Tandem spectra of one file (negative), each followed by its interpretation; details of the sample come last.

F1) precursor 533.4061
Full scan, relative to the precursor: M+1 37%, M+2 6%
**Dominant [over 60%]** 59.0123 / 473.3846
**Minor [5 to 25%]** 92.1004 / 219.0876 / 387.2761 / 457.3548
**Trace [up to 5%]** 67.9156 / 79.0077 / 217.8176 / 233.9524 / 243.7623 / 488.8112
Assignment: Neutral losses: C2H4O2 to 473.3846. Tentative formulas, best first: C30H53N4O4- (score 0.15, explains 66%). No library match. It comes off at 3.4 min. Energy setting: 32.5.

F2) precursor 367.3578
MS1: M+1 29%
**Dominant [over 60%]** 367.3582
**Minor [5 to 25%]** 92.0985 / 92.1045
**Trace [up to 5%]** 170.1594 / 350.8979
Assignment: Ion formula probably C24H47O2-. It comes off at 3.4 min. Energy setting: 32.5.

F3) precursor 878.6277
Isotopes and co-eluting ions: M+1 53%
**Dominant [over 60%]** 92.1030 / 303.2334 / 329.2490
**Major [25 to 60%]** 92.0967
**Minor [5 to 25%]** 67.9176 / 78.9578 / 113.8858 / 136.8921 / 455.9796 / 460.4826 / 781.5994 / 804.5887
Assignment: Ion formula probably C50H89NO9P-. Likely class: Glycerophospholipids. It comes off at 3.4 min. Energy setting: 32.5.
Peak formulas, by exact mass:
- 78.9578: O3P-
- 781.5994: C45H84NO7P-•
- 804.5887: C47H83NO7P- (loss of C3H6O2)

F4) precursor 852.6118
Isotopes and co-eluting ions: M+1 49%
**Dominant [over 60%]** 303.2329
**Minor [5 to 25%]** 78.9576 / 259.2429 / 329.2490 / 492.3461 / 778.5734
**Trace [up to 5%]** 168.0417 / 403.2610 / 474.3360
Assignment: A weak lead: PC O-38:5, C46H84NO7P, [M+CH3COO]-. It comes off at 3.4 min. Energy setting: 32.5.
Peak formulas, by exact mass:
- 168.0417: C4H11NO4P-
- 259.2429: C19H31-
- 303.2329: C20H31O2-
- 492.3461: C25H51NO6P-
- 778.5734: C45H81NO7P- (loss of C3H6O2)

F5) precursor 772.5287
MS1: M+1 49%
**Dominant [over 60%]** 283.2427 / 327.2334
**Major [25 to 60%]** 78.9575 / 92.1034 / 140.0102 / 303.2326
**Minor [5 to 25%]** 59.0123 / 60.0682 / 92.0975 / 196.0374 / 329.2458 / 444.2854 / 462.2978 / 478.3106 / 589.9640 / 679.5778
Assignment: Probably PE 40:6, C45H78NO8P, as [M-H-H2O]-. Another ion of the same compound would help confirm this. It comes off at 3.4 min. Energy setting: 32.5.
Peak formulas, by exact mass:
- 140.0102: C6H4O4-•
- 196.0374: C5H11NO5P-
- 283.2427: C21H31-
- 303.2326: C20H31O2-
- 444.2854: C23H43NO5P-
- 462.2978: C23H45NO6P-

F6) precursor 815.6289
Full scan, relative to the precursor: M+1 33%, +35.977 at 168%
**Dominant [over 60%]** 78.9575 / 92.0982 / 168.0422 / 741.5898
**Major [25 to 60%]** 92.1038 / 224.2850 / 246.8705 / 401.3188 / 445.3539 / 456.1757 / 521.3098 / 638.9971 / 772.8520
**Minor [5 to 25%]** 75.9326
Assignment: C45H88N2O8P-; most likely C43H85N2O6P as [M+CH3COO]-. No structure assigned. Some main peaks are unassigned, so the spectrum may be mixed. It comes off at 3.4 min. Energy setting: 32.5.

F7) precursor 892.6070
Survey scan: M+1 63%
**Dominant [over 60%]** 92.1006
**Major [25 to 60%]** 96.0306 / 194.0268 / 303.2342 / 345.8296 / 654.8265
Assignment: Ion formula probably C50H87NO10P-. Some main peaks are unassigned, so the spectrum may be mixed. It comes off at 3.4 min. Energy setting: 32.5.

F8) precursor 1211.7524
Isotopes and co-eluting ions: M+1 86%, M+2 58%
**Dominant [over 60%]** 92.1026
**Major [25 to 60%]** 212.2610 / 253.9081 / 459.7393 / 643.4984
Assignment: Ion formula probably C73H108ClO12-. Another ion of the same compound would help confirm this. Some main peaks are unassigned, so the spectrum may be mixed. It comes off at 3.4 min. Energy setting: 32.5.

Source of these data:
Organism or sample type: Homo sapiens
Acquired on: Thermo Q Exactive Orbitrap
Material: cultured CD34+-derived reticulocytes
Method: lipidomics, negative mode
Extract: MeOH:MeCN:H2O (5:3:2)
Data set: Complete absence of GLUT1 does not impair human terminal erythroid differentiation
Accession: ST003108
